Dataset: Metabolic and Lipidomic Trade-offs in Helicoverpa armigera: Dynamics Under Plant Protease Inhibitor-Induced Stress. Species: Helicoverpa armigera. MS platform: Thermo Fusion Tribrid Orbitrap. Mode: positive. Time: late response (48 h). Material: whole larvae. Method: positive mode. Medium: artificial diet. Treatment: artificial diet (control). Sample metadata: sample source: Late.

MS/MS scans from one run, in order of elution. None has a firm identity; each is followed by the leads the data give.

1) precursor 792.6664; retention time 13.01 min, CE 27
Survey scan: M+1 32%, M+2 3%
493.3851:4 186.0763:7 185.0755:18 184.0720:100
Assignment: Ion formula probably C44H92N2O7P+. The selected precursor is its M+1 isotope peak. (p = 0.71)

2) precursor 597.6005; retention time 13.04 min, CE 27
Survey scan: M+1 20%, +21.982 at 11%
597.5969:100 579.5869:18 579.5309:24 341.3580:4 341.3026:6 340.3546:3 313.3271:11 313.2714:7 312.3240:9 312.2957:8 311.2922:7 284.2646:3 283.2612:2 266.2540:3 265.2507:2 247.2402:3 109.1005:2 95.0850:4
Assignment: Mass differences fit H2O to 579.5869. The ion is C38H78NO3+. The selected precursor is its M+1 isotope peak.

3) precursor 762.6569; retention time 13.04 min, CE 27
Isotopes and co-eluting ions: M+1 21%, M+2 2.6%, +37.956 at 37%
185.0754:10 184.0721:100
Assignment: Likely the lipid SM 38:0;O2 (C43H89N2O6P, [M+H]+). The selected precursor is its M+1 isotope peak. (p = 0.82)

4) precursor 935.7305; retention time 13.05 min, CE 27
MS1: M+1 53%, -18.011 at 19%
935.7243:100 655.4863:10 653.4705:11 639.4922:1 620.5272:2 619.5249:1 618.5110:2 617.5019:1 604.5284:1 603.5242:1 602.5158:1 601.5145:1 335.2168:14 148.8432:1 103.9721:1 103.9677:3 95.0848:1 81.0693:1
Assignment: Ion formula probably C57H100NaO8+.

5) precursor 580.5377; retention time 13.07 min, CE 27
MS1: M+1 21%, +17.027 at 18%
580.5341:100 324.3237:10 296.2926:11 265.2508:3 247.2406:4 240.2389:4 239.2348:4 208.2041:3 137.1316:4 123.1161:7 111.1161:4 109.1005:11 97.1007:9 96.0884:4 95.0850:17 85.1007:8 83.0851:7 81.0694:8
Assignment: Ion formula probably C37H71O4+.

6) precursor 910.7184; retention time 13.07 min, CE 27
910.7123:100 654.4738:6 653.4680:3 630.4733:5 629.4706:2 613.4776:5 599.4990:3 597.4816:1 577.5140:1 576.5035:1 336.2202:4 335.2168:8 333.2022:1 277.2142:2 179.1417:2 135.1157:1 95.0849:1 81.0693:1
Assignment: Ion formula probably C55H98NaO8+.

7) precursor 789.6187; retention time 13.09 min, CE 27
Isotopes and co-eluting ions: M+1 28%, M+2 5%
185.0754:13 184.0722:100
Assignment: Lipid PC 36:1 (C44H86NO8P, [M+H]+); chains and positions are not fixed. The selected precursor is its M+1 isotope peak. (p = 0.91)

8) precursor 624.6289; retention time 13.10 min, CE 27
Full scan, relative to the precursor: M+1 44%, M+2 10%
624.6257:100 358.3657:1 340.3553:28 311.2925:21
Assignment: Ion C40H82NO3+, likely [M+H]+ of C40H81NO3; structure open. (p = 0.96).
Chance of each structure for C40H81NO3 [M+H]+: 2-[2-hydroxyethyl(octadecyl)amino]ethyl octadecanoate, CCCCCCCCCCCCCCCCCCN(CCO)CCOC(=O)CCCCCCCCCCCCCCCCC 30%; something else 70%
